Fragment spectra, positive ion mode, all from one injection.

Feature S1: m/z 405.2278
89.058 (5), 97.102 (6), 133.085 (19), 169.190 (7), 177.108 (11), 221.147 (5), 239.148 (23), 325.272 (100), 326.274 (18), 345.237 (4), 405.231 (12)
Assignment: Ion formula probably C18H38NaO6S+. Estimated probability 0.58. RT 6.7 min.
Peaks:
405.231: precursor
325.272: C18H38NaO3+ loss of SO3
239.148: C10H23O6+ loss of C8H15NaS
133.085: C6H13O3+
97.102: C7H13+
Possible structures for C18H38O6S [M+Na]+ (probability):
2-(2-tetradecoxyethoxy)ethyl hydrogen sulfate, CCCCCCCCCCCCCCOCCOCCOS(=O)(=O)O, p=0.20
other, p=0.80

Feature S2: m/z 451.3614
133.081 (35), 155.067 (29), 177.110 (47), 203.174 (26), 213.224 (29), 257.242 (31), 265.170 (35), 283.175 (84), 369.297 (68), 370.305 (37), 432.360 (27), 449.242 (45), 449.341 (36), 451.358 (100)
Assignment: Ion formula probably C24H51O7+. Much of the strong signal is not assigned to this ion. RT 6.7 min.

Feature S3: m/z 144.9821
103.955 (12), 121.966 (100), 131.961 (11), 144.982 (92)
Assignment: Ion formula probably C5H2N2NaS+. A better scan would help confirm this. Much of the strong signal is not assigned to this ion. RT 6.7 min.

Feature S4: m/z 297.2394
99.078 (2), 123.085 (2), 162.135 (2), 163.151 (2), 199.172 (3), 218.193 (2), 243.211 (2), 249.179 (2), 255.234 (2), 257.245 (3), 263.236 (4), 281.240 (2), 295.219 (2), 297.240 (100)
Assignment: The ion is C18H33O3+. A better scan would help confirm this. RT 6.7 min.

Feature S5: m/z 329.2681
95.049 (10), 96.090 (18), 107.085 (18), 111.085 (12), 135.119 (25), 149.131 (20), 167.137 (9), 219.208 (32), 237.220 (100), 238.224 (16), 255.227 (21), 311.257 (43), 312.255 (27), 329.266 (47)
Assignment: A weak lead: MG 16:1, C19H36O4, [M+H]+. Estimated probability 0.58. RT 6.7 min.
Peaks:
329.266: precursor
311.257: C19H35O3+ loss of H2O
237.220: C16H29O+ loss of C3H8O3
149.131: C11H17+ loss of C8H20O4
107.085: C8H11+
95.049: C6H7O+

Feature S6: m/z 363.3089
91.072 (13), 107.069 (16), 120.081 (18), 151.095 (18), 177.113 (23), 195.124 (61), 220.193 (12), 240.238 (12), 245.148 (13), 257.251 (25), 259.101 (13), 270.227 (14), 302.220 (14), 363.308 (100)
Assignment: By mass alone: 120.081 C8H10N+, 107.069 C4H11O3+. Possible markers: 120.081 (phenylalanine immonium). RT 6.7 min.

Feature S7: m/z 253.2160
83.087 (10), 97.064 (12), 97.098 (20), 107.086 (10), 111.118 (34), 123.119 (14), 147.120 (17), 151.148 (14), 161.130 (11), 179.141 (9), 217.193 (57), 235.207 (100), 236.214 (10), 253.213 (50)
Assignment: The ion is C16H29O2+. A better scan would help confirm this. RT 6.8 min.

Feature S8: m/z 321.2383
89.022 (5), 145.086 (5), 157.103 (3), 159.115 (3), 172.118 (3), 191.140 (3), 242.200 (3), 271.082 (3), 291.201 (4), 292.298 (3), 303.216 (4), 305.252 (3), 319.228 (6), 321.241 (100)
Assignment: The ion is C18H34NaO3+. Another ion of the same compound would help confirm this. RT 6.8 min.

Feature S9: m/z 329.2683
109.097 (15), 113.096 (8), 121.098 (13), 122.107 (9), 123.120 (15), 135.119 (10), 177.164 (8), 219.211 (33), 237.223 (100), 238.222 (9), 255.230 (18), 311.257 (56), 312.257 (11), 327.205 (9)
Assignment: Likely the lipid MG 16:1 (C19H36O4, [M+H]+). Estimated probability 0.75. RT 6.8 min.
Peaks:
311.257: C19H35O3+ loss of H2O
255.230: C16H31O2+ loss of C3H6O2
237.223: C16H29O+ loss of C3H8O3
219.211: C16H27+ loss of C3H10O4
177.164: C13H21+ loss of C6H16O4
113.096: C7H13O+

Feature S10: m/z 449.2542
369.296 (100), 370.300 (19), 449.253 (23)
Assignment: [M+Na]+ of C20H42O7S; probably 2-[2-(2-tetradecoxyethoxy)ethoxy]ethyl hydrogen sulfate, CCCCCCCCCCCCCCOCCOCCOCCOS(=O)(=O)O or a near isomer. Likely class: Organic sulfuric acids and derivatives. Estimated probability 0.79. RT 6.8 min.
Peaks:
449.253: precursor
369.296: C20H42NaO4+ loss of SO3
Possible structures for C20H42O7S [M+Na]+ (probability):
2-[2-(2-tetradecoxyethoxy)ethoxy]ethyl hydrogen sulfate, CCCCCCCCCCCCCCOCCOCCOCCOS(=O)(=O)O, p=0.79
other, p=0.21

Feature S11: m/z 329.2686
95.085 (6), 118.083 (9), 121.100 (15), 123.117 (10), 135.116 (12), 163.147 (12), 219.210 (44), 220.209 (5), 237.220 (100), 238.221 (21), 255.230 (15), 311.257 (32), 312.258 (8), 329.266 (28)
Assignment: Likely the lipid MG 16:1 (C19H36O4, [M+H]+). Estimated probability 0.76. RT 6.8 min.
Peaks:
329.266: precursor
311.257: C19H35O3+ loss of H2O
255.230: C16H31O2+ loss of C3H6O2
237.220: C16H29O+ loss of C3H8O3
219.210: C16H27+ loss of C3H10O4
163.147: C12H19+ loss of C7H18O4
135.116: C10H15+ loss of C9H22O4
123.117: C9H15+
121.100: C9H13+
95.085: C7H11+

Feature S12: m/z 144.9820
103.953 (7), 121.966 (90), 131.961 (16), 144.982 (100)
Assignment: Likely inorganic or metal-containing ion. Estimated probability 0.80. RT 6.8 min.

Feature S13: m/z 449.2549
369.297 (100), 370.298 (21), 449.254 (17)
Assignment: [M+Na]+ of C20H42O7S; probably 2-[2-(2-tetradecoxyethoxy)ethoxy]ethyl hydrogen sulfate, CCCCCCCCCCCCCCOCCOCCOCCOS(=O)(=O)O or a near isomer. Likely class: Organic sulfuric acids and derivatives. Estimated probability 0.79. RT 6.8 min.
Peaks:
449.254: precursor
369.297: C20H42NaO4+ loss of SO3
Possible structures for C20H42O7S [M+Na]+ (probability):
2-[2-(2-tetradecoxyethoxy)ethoxy]ethyl hydrogen sulfate, CCCCCCCCCCCCCCOCCOCCOCCOS(=O)(=O)O, p=0.79
other, p=0.21

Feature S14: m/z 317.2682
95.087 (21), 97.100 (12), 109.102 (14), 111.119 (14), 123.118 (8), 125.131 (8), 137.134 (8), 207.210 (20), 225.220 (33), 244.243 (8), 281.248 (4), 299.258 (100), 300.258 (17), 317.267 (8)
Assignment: Likely the lipid MG 15:0 (C18H36O4, [M+H]+). Estimated probability 0.79. RT 6.8 min.
Peaks:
317.267: precursor
299.258: C18H35O3+ loss of H2O
281.248: C18H33O2+ loss of 2 H2O
225.220: C15H29O+ loss of C3H8O3
207.210: C15H27+ loss of C3H10O4
125.131: C9H17+ loss of C9H20O4
123.118: C9H15+ loss of C9H22O4
109.102: C8H13+
97.100: C7H13+

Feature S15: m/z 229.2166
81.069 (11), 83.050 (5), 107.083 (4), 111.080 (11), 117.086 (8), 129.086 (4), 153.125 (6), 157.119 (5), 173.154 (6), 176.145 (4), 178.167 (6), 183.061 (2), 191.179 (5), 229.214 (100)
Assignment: Mass differences fit C4H8 to 173.154. By mass alone: 173.154 C10H21O2+. RT 6.8 min.

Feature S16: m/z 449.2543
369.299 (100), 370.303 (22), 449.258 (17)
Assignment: [M+Na]+ of C20H42O7S; probably 2-[2-(2-tetradecoxyethoxy)ethoxy]ethyl hydrogen sulfate, CCCCCCCCCCCCCCOCCOCCOCCOS(=O)(=O)O or a near isomer. Likely class: Organic sulfuric acids and derivatives. Estimated probability 0.79. RT 6.8 min.
Peaks:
449.258: precursor
369.299: C20H42NaO4+ loss of SO3
Possible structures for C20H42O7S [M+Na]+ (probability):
2-[2-(2-tetradecoxyethoxy)ethoxy]ethyl hydrogen sulfate, CCCCCCCCCCCCCCOCCOCCOCCOS(=O)(=O)O, p=0.79
other, p=0.21

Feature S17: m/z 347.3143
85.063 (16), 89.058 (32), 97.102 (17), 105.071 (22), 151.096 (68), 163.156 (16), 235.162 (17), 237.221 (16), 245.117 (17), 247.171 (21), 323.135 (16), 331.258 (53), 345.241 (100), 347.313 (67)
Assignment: The ion is C20H43O4+. A better scan would help confirm this. Much of the strong signal is not assigned to this ion. RT 6.8 min.

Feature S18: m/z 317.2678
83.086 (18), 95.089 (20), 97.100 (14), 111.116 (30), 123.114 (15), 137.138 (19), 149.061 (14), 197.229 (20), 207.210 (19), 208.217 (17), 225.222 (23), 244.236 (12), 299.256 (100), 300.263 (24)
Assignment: Likely formula C18H36O4 ([M+H]+, ion C18H37O4+). Estimated probability 0.84. RT 6.8 min.
Peaks:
299.256: C18H35O3+ loss of H2O
225.222: C15H29O+ loss of C3H8O3
207.210: C15H27+ loss of C3H10O4
111.116: C8H15+
97.100: C7H13+
83.086: C6H11+

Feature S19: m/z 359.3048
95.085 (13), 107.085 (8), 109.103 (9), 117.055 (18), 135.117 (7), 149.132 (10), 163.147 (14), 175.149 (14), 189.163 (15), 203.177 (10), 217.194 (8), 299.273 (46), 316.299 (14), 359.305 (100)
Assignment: Likely formula C23H38N2O ([M+H]+, ion C23H39N2O+). Estimated probability 0.80. RT 6.8 min.
Peaks:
359.305: precursor
316.299: C22H38N+ loss of HNCO
299.273: C22H35+ loss of CH4N2O
217.194: C16H25+ loss of C7H14N2O
203.177: C15H23+ loss of C8H16N2O
189.163: C14H21+ loss of C9H18N2O
175.149: C13H19+ loss of C10H20N2O
163.147: C12H19+ loss of C11H20N2O
149.132: C11H17+
135.117: C10H15+
107.085: C8H11+
95.085: C7H11+

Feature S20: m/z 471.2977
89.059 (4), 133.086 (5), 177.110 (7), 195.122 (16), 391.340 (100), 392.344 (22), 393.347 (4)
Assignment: [M+H]+ of C22H46O8S; probably CCCCCCCCCCCCCCOCCOCCOCCOCCOS(=O)(=O)O or a near isomer. Likely class: Organic sulfuric acids and derivatives. Estimated probability 0.72. RT 6.9 min.
Peaks:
391.340: C22H47O5+ loss of SO3
195.122: C8H19O5+
177.110: C8H17O4+
133.086: C6H13O3+
89.059: C4H9O2+
Possible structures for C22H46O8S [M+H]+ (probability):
CCCCCCCCCCCCCCOCCOCCOCCOCCOS(=O)(=O)O, p=0.72
other, p=0.28

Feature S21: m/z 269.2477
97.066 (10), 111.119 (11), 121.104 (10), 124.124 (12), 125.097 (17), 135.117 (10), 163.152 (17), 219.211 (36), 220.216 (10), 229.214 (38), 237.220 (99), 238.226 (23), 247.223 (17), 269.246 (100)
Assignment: The ion is C17H33O2+. Likely class: Fatty Acyls. Estimated probability 1.00. RT 6.9 min.
Peaks:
269.246: precursor
237.220: C16H29O+ loss of CH4O
219.211: C16H27+ loss of CH6O2
135.117: C10H15+ loss of C7H18O2
125.097: C8H13O+ loss of C9H20O
97.066: C6H9O+ loss of C11H24O

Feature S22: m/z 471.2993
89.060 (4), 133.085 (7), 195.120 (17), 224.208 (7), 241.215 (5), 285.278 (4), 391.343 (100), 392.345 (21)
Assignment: Tentatively CCCCCCCCCCCCCCOCCOCCOCCOCCOS(=O)(=O)O or a related isomer (C22H46O8S, [M+H]+). Likely class: Organic sulfuric acids and derivatives. Estimated probability 0.69. RT 6.9 min.
Peaks:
391.343: C22H47O5+ loss of SO3
285.278: C18H37O2+ loss of C4H10O6S
241.215: C15H29O2+
195.120: C12H19S+
133.085: C6H13O3+
89.060: C4H9O2+
Possible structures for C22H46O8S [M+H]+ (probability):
CCCCCCCCCCCCCCOCCOCCOCCOCCOS(=O)(=O)O, p=0.69
other, p=0.31

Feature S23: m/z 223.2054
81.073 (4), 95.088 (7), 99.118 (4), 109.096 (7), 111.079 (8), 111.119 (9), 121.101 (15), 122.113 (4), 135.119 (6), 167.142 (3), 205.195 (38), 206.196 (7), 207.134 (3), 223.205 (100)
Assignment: The ion is C15H27O+. A better scan would help confirm this. Estimated probability 0.98. RT 6.9 min.
Peaks:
223.205: precursor
205.195: C15H25+ loss of H2O
167.142: C11H19O+ loss of C4H8
121.101: C9H13+ loss of C6H14O
111.079: C7H11O+ loss of C8H16
99.118: C7H15+ loss of C8H12O

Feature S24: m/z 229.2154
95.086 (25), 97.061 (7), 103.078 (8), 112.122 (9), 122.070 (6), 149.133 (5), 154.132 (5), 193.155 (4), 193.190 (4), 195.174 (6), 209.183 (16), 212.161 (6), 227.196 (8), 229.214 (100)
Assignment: Likely formula C14H28O2 ([M+H]+, ion C14H29O2+). RT 6.9 min.

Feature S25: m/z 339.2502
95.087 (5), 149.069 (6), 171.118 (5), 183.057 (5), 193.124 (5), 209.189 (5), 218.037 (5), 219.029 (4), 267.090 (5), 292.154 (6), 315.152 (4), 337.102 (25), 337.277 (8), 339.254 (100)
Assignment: Ion formula probably C20H35O4+. A better scan would help confirm this. RT 6.9 min.

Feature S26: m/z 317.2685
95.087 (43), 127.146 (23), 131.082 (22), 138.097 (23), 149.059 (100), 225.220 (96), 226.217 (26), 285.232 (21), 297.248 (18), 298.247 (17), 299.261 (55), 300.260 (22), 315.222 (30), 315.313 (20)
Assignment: The ion is C18H37O4+. RT 6.9 min.

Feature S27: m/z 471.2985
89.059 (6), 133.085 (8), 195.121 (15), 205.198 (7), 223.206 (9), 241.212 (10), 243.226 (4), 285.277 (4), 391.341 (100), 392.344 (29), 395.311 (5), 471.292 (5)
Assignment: Tentatively CCCCCCCCCCCCCCOCCOCCOCCOCCOS(=O)(=O)O or a related isomer (C22H46O8S, [M+H]+). Likely class: Organic sulfuric acids and derivatives. A better scan would help confirm this. Estimated probability 0.66. RT 6.9 min.
Peaks:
471.292: precursor
391.341: C22H47O5+ loss of SO3
285.277: C18H37O2+ loss of C4H10O6S
223.206: C15H27O+
133.085: C6H13O3+
89.059: C4H9O2+
Possible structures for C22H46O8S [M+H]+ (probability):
CCCCCCCCCCCCCCOCCOCCOCCOCCOS(=O)(=O)O, p=0.66
other, p=0.34

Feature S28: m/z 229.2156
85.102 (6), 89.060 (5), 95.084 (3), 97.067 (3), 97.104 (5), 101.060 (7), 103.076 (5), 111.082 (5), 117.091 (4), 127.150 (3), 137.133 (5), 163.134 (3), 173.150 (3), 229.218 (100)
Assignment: The ion is C14H29O2+. RT 6.9 min.

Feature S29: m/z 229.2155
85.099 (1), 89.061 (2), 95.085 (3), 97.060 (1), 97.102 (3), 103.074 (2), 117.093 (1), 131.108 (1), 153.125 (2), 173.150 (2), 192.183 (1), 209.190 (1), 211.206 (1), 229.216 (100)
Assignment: The ion is C14H29O2+. RT 7.0 min.

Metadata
Source: Homo sapiens
Mass spectrometer: maXis
Preparation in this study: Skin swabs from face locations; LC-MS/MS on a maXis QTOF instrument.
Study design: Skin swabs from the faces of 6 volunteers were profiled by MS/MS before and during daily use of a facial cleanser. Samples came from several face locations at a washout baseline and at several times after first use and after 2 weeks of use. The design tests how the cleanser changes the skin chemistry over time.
Run details: material: facial skin swab; time: day 14, 88 hours after use; treatment: Colgate facial cleanser
Title: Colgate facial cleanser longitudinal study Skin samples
